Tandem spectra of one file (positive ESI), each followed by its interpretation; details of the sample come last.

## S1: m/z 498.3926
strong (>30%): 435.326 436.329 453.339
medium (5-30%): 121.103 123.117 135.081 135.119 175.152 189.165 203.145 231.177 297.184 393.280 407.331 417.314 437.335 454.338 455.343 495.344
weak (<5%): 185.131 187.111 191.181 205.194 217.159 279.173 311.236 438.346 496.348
Tentative composition C32H52NO3+. This scan alone may not settle the call. It comes off at 461 s.
Assigned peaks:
m/z 123.117 C9H15+
m/z 135.081 C9H11O+
m/z 187.111 C13H15O+
m/z 297.184 C20H25O2+
m/z 311.236 C22H31O+
m/z 407.331 C29H43O+
m/z 417.314 C30H41O+
m/z 435.326 C30H43O2+

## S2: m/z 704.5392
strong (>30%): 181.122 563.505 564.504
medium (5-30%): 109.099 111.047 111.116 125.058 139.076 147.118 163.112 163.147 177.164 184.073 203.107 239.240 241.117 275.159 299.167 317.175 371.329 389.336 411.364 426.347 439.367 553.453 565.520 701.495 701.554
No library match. No formula scored well. By mass alone: 163.147 C12H19+, 111.116 C8H15+. It comes off at 549 s.

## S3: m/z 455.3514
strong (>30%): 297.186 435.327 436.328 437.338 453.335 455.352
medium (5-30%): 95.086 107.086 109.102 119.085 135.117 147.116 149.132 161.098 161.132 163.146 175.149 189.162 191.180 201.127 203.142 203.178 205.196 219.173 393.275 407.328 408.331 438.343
Composition C30H47O3+; not identified further. It comes off at 460 s.

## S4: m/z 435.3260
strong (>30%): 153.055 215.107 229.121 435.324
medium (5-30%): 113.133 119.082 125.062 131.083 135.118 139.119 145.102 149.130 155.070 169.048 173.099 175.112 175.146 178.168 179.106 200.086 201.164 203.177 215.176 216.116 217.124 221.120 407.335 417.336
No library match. No formula scored well. By mass alone: 155.070 C8H11O3+, 153.055 C8H9O3+, 145.102 C11H13+, 113.133 C8H17+. It comes off at 524 s.

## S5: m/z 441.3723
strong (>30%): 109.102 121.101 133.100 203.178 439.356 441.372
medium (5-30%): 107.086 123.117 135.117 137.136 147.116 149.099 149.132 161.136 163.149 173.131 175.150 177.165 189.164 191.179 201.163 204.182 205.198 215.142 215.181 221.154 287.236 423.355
Composition C30H49O2+; not identified further. It comes off at 502 s.

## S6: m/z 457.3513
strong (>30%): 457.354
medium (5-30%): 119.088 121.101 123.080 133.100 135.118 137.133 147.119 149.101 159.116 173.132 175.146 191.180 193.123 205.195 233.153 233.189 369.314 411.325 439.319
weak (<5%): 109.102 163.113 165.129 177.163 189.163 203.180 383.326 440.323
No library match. Formula candidates: C27H45N4O2+, score 0.30. By mass alone: 173.132 C13H17+, 159.116 C12H15+, 135.118 C10H15+, 133.100 C10H13+, 121.101 C9H13+, 109.102 C8H13+. It comes off at 447 s.

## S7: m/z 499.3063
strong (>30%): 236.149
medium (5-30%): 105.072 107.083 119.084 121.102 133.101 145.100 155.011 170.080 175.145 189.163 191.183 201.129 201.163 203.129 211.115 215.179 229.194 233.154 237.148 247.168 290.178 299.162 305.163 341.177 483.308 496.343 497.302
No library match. No formula scored well. By mass alone: 145.100 C11H13+, 133.101 C10H13+, 121.102 C9H13+. It comes off at 378 s.

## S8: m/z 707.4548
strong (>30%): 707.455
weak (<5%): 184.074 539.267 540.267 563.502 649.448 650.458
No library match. Formula candidates: C40H69O6P2+, score 0.09. It comes off at 384 s.

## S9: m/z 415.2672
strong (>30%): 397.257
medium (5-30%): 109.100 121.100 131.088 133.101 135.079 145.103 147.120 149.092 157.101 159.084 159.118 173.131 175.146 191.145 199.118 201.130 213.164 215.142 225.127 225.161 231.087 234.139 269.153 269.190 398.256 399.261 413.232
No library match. No formula scored well. Neutral losses: H2O to 397.257. By mass alone: 159.118 C12H15+, 157.101 C12H13+, 149.092 C5H13N2O3+, 133.101 C10H13+. It comes off at 293 s.

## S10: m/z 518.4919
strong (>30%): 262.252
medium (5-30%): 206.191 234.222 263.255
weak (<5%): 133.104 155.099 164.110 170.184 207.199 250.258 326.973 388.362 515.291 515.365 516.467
Tentatively the lipid Cer 34:2;O2 (C34H65NO3, [M+H-H2O]+). This scan alone may not settle the call. It comes off at 579 s.
Assigned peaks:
m/z 206.191 C14H24N+
m/z 234.222 C16H28N+
m/z 262.252 C18H32N+

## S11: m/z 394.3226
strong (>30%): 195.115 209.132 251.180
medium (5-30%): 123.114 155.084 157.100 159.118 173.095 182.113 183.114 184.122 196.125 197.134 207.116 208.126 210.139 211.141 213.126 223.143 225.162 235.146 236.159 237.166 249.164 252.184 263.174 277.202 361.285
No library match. No formula scored well. By mass alone: 157.100 C12H13+. It comes off at 535 s.

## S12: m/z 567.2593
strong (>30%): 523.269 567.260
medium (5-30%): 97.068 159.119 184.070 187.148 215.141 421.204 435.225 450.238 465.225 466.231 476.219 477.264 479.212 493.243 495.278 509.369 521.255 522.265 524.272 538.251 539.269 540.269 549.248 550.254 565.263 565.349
Tentative composition C33H35N4O5+. This scan alone may not settle the call. It comes off at 434 s.

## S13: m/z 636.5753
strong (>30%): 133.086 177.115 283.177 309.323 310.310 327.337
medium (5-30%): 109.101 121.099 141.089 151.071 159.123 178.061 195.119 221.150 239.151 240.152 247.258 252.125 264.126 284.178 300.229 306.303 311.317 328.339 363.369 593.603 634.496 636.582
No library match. No formula scored well. By mass alone: 109.101 C8H13+. It comes off at 570 s.

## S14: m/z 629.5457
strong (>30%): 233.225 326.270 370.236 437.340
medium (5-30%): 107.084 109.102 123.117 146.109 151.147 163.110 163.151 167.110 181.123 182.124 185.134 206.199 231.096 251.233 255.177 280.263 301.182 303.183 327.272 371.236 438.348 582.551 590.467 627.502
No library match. No formula scored well. By mass alone: 151.147 C11H19+, 123.117 C9H15+. It comes off at 557 s.

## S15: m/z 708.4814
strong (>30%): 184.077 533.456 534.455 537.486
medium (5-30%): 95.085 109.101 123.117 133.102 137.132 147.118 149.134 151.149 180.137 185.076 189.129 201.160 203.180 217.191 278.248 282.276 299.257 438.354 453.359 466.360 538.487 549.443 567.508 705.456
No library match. No formula scored well. By mass alone: 151.149 C11H19+, 137.132 C10H17+, 123.117 C9H15+, 109.101 C8H13+, 95.085 C7H11+. It comes off at 465 s.

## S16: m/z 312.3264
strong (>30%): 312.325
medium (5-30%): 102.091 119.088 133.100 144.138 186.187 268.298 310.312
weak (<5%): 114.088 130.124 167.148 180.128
Tentative composition C20H42NO+. This scan alone may not settle the call. It comes off at 504 s.

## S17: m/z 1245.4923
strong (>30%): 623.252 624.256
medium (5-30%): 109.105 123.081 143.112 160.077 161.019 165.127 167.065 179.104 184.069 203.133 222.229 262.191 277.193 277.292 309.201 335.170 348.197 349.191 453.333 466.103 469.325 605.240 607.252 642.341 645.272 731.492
The ion at 623.252 would be the monomer if this is a proton-bound dimer. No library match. No formula scored well. By mass alone: 165.127 C11H17O+, 123.081 C8H11O+. It comes off at 411 s.

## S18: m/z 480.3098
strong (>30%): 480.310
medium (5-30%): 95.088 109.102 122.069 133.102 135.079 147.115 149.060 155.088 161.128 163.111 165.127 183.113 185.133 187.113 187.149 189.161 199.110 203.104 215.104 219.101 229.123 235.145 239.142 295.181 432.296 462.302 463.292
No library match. No formula scored well. By mass alone: 133.102 C10H13+, 109.102 C8H13+. It comes off at 339 s.

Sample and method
Sample origin: Atta texana
MS platform: maXis
Method: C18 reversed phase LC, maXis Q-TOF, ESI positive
Setting: trash location TB
Material: ant trash material
Extract: dichloromethane-methanol (2:1)
Data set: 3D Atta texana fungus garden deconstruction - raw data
Keywords: Atta texana, Fungus-growing Atta texana
MassIVE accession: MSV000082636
